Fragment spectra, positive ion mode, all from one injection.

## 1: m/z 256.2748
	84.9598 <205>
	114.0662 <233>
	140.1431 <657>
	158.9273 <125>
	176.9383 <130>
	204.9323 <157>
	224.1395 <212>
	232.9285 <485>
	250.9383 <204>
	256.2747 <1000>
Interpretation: Fragments with one fitting formula: 140.1431 C9H18N+. It comes off at 1.5 min.

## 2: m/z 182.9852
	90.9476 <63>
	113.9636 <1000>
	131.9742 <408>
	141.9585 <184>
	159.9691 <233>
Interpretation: Likely inorganic or metal-containing ion. It comes off at 1.6 min.

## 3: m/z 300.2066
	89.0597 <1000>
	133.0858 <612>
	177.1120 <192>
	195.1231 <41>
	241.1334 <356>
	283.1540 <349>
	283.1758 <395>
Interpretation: Losses from the precursor: C3H9N to 241.1334. Fragments with one fitting formula: 89.0597 C4H9O2+. Possible markers: 89.0597 (polyethylene glycol unit). It comes off at 1.6 min.

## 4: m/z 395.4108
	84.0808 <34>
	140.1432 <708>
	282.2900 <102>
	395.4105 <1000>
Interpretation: Fragments: 282.2900 C17H36N3+, 140.1432 C9H18N+, 84.0808 C5H10N+. Likely HALS: 61260-55-7, CC1(C)CC(NCCCCCCNC2CC(C)(C)NC(C)(C)C2)CC(C)(C)N1 (C24H50N4, [M+H]+). It comes off at 1.6 min.
Ranked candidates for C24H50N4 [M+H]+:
HALS: 61260-55-7, CC1(C)CC(NCCCCCCNC2CC(C)(C)NC(C)(C)C2)CC(C)(C)N1 74%
CC1NC(C)(C)CC(NCCCCCCNC2CC(C)(C)NC(C)C2C)C1C 5%
not listed 21%

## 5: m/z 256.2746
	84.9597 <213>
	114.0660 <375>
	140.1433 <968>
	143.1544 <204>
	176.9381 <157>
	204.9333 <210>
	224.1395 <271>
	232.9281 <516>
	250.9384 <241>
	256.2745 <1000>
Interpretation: Fragments with one fitting formula: 143.1544 C8H19N2+, 140.1433 C9H18N+. It comes off at 1.6 min.

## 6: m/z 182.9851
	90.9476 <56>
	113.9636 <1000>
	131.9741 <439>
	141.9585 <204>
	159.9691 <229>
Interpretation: Likely inorganic or metal-containing ion. It comes off at 1.6 min.

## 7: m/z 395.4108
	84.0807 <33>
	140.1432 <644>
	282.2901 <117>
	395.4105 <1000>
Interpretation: Assigned ions: 282.2901 C17H36N3+, 140.1432 C9H18N+. Likely HALS: 61260-55-7, CC1(C)CC(NCCCCCCNC2CC(C)(C)NC(C)(C)C2)CC(C)(C)N1 (C24H50N4, [M+H]+). It comes off at 1.7 min.
Ranked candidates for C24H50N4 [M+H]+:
HALS: 61260-55-7, CC1(C)CC(NCCCCCCNC2CC(C)(C)NC(C)(C)C2)CC(C)(C)N1 74%
CC1NC(C)(C)CC(NCCCCCCNC2CC(C)(C)NC(C)C2C)C1C 5%
not listed 21%

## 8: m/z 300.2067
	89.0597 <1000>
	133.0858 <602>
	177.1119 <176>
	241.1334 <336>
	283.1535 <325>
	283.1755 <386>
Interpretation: Losses from the precursor: C3H9N to 241.1334. Fragments with one fitting formula: 89.0597 C4H9O2+. Possible markers: 89.0597 (polyethylene glycol unit). It comes off at 1.7 min.

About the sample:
Source: Tunicata
Mass spectrometer: 6545 Q-TOF LC/MS
Preparation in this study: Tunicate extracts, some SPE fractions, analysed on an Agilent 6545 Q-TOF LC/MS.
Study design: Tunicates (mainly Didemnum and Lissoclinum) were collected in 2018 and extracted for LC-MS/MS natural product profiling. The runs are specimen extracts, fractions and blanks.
Material: tunicate
Method: Agilent 6545 Q-TOF LC/MS
Study: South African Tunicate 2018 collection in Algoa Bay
